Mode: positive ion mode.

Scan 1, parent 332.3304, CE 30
57.0706	2	C4H9+
58.0660	6	C3H8N+
61.0112	1
69.0707	1
71.0864	2	C5H11+
75.0266	3
77.0057	2
81.0707	1
85.1020	2	C6H13+
91.0551	15	C7H7+
93.0369	3
95.0162	3
97.1019	1	C7H13+
99.0631	1
107.0523	1
109.0326	1
113.0785	1
117.0739	6
119.0854	32	C9H11+
120.0886	2
131.0882	3
133.0678	1
135.0833	3
145.1044	1
147.0840	1
149.0594	3
212.2380	7	C14H30N+
214.2511	1
223.0636	15
224.0652	2
225.0418	4
240.2687	17	C16H34N+ loss of C7H8
241.2712	1
299.0606	4
299.2761	1
332.3334	100	precursor
-> C23H42N+; most likely C23H42N as [M]+. No structure assigned. Confidence 0.77. Observed at 939 s.

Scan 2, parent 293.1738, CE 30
57.0710	14	C4H9+
69.0707	2
71.0864	25	C5H11+
85.1020	12	C6H13+
95.0863	3
149.0233	100	C8H5O3+
150.0274	3
167.0332	3
219.1742	7
220.1787	5
-> [M+H]+ of C17H24O4; a weak lead is 2-nonoxycarbonylbenzoic acid, CCCCCCCCCOC(=O)c1ccccc1C(=O)O or something close to it. Class: Benzene and substituted derivatives. Confidence 0.51. Observed at 939 s.
Chance of each structure for C17H24O4 [M+H]+: monoisononyl phthalate, CC(C)CCCCCCOC(=O)c1ccccc1C(=O)O, p=18%; 2-nonoxycarbonylbenzoic acid, CCCCCCCCCOC(=O)c1ccccc1C(=O)O, p=17%; something else, p=65%

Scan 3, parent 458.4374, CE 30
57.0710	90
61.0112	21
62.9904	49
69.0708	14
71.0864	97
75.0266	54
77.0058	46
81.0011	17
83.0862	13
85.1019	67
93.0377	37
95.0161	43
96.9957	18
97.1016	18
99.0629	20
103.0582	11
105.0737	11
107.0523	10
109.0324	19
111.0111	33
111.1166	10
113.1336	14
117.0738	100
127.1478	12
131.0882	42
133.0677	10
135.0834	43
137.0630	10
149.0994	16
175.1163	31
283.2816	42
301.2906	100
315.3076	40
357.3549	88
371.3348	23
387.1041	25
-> Small ions: 97.1016 C7H13+, 85.1019 C6H13+, 83.0862 C6H11+. Formula: undetermined. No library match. Observed at 940 s.

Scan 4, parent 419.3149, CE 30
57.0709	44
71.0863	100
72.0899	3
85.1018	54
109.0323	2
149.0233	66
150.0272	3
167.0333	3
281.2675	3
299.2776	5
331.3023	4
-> Small ions: 85.1018 C6H13+, 71.0863 C5H11+. Formula: undetermined. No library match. Observed at 940 s.

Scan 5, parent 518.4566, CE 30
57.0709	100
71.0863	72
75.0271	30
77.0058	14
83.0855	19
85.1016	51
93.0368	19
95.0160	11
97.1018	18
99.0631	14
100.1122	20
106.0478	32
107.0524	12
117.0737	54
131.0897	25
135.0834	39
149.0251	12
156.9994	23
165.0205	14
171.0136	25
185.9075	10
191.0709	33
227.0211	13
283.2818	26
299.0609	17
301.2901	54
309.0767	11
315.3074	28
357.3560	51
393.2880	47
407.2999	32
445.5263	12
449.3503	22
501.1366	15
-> Small ions: 100.1122 C6H14N+, 97.1018 C7H13+, 85.1016 C6H13+, 83.0855 C6H11+, 71.0863 C5H11+. Formula: undetermined. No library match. Observed at 941 s.

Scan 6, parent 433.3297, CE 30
57.0710	53	C4H9+
58.0740	2
69.0707	4
71.0864	100	C5H11+
72.0899	5
83.0862	3
85.1019	72	C6H13+
86.1046	3
89.0597	5
93.0376	3
95.0169	4
97.1018	4
98.9846	7
109.0323	4
111.1166	3
117.0726	3
119.0866	5	C9H11+
133.0866	4
135.8611	3
138.9885	8
141.0041	8
147.0840	3
149.0232	74	C8H5O3+
150.0274	4
154.9816	3
156.9995	40
167.0332	4
171.0136	3
172.9928	6
237.0794	7
281.2667	6
299.2769	8
331.3016	8	C23H39O+
377.2896	9
382.3443	3
393.2805	3
-> Best ion formula, uncertain: C27H45O4+. Class: Benzene and substituted derivatives. Confidence 0.77. Observed at 941 s.

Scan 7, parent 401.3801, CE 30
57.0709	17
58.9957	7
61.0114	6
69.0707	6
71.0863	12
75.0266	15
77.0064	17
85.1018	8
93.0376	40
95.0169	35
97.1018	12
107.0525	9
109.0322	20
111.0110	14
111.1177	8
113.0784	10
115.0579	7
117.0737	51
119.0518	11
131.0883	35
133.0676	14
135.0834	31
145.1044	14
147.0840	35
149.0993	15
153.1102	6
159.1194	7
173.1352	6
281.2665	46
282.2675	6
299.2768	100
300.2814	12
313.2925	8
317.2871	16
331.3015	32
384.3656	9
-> Small ions: 111.1177 C8H15+, 97.1018 C7H13+, 85.1018 C6H13+, 71.0863 C5H11+. Formula: undetermined. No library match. Observed at 941 s.

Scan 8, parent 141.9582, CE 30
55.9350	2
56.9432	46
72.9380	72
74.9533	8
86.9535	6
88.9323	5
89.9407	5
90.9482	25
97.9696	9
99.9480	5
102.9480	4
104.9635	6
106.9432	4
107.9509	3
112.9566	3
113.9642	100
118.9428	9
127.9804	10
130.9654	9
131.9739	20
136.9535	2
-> Reads as inorganic or metal-containing ion. Confidence 0.80. Observed at 942 s.

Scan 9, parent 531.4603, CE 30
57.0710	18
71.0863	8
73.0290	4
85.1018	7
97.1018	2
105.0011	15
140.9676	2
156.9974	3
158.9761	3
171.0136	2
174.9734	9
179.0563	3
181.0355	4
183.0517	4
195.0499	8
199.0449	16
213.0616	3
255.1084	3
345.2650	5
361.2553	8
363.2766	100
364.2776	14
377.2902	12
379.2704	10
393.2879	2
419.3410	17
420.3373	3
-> Small ions: 85.1018 C6H13+, 71.0863 C5H11+. Tentative formulas, best first: C31H63O6+ (score 0.49, explains 36%). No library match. Observed at 942 s.

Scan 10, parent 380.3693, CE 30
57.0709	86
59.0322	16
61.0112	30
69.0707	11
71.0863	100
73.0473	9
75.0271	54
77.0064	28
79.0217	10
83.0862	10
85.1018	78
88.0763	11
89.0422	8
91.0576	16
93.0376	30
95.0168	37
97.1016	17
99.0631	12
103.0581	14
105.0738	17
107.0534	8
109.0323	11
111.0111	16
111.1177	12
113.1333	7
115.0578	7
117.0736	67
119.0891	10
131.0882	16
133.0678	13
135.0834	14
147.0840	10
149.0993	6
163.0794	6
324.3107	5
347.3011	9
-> Small ions: 113.1333 C8H17+, 111.1177 C8H15+, 97.1016 C7H13+, 88.0763 C4H10NO+, 85.1018 C6H13+, 83.0862 C6H11+, 71.0863 C5H11+. Formula: undetermined. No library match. Observed at 942 s.

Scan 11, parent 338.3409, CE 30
55.0552	17	C4H7+
57.0709	100	C4H9+
61.0112	19
67.0552	21	C5H7+
69.0707	79	C5H9+
71.0863	95	C5H11+
75.0271	23
81.0708	54	C6H9+
83.0862	100	C6H11+
85.1017	50	C6H13+
93.0375	30
95.0862	72	C7H11+
97.1016	94	C7H13+
100.0758	30	C5H10NO+
107.0860	21	C8H11+
109.1014	59	C8H13+
111.1175	52	C8H15+
114.0920	33	C6H12NO+
117.0738	23
121.1010	34	C9H13+
123.1167	36	C9H15+
125.0967	20	C8H13O+
128.1080	28	C7H14NO+
135.1174	53	C10H15+
137.1331	19	C10H17+
139.1114	23	C9H15O+
142.1224	21	C8H16NO+
149.1319	42
163.1486	22	C12H19+
296.8948	23
303.3036	45
306.8827	20
321.3124	26
323.8951	56
324.8931	78
338.3436	54	precursor
-> Likely the lipid FA 22:1 amide (C22H43NO, [M+H]+). Confidence 0.82. Observed at 943 s.

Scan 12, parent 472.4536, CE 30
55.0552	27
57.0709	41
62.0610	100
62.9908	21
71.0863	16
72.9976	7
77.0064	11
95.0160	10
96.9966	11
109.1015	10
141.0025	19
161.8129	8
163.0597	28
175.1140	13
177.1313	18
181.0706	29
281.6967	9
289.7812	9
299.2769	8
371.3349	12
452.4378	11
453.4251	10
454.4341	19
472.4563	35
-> Small ions: 109.1015 C8H13+, 71.0863 C5H11+. Formula: undetermined. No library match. Observed at 943 s.

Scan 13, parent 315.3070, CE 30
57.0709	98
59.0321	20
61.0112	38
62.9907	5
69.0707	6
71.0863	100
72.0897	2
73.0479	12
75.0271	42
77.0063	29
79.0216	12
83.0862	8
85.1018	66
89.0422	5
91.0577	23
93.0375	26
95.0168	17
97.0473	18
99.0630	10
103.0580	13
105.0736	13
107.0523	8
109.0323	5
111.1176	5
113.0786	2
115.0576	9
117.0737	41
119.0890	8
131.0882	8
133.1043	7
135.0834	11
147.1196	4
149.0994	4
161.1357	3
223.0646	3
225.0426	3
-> Small ions: 85.1018 C6H13+, 83.0862 C6H11+, 71.0863 C5H11+. Formula: undetermined. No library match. Observed at 943 s.

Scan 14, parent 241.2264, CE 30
55.0552	12	C4H7+
57.0710	52	C4H9+
58.0660	77	C3H8N+
61.0406	13
67.0552	18	C5H7+
69.0707	63	C5H9+
71.0499	34	C4H7O+
73.0402	100	C2H5N2O+
81.0708	48	C6H9+
83.0861	60	C6H11+
85.1018	19	C6H13+
93.0708	15	C7H9+
95.0863	70	C7H11+
97.1019	47	C7H13+
99.0809	10	C6H11O+
105.0339	19
107.0860	19	C8H11+
109.1013	57	C8H13+
111.0811	20	C7H11O+
121.1013	33	C9H13+
123.1167	26	C9H15+
125.0967	21	C8H13O+
135.1175	32
139.1114	11	C9H15O+
147.1179	11
149.1321	18	C11H17+ loss of C3H12N2O
163.1486	14	C12H19+ loss of C2H10N2O
175.1491	14
189.0949	16
198.2220	18	C13H28N+ loss of HNCO
205.1955	14
210.1857	22	C13H24NO+ loss of CH5N
225.1863	10
227.0211	18
229.0033	11
241.2293	90	precursor
-> Best ion formula, uncertain: C14H29N2O+. Confidence 0.76. Observed at 943 s.

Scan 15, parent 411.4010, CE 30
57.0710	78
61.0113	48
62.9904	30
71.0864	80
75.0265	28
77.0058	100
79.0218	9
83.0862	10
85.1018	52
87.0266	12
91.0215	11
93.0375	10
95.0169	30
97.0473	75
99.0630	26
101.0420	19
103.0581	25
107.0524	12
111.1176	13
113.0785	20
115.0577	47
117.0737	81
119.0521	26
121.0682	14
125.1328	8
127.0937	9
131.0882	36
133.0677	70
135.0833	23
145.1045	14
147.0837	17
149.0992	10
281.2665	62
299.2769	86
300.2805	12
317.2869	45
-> Small ions: 125.1328 C9H17+, 111.1176 C8H15+, 85.1018 C6H13+, 83.0862 C6H11+. Formula: undetermined. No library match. Observed at 944 s.

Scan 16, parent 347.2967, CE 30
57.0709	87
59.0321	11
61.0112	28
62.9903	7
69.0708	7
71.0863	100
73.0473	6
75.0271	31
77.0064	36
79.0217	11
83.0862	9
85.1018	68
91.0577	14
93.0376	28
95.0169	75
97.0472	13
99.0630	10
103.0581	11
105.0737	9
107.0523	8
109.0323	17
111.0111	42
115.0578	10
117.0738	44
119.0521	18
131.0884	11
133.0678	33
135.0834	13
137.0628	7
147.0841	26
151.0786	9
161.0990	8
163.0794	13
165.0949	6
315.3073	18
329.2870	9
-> Best ion formula, uncertain: C23H39O2+. Some main peaks are unassigned, so the spectrum may be mixed. Observed at 944 s.

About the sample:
Sample origin: Homo sapiens
Instrument: Agilent 6545 QTOF
Preparation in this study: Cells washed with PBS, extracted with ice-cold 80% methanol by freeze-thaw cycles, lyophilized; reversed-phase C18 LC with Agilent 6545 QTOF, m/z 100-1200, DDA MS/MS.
Extract: 80% methanol
Genotype: control (empty vector)
Strain: MDA-MB-231
Material: breast cancer cells
This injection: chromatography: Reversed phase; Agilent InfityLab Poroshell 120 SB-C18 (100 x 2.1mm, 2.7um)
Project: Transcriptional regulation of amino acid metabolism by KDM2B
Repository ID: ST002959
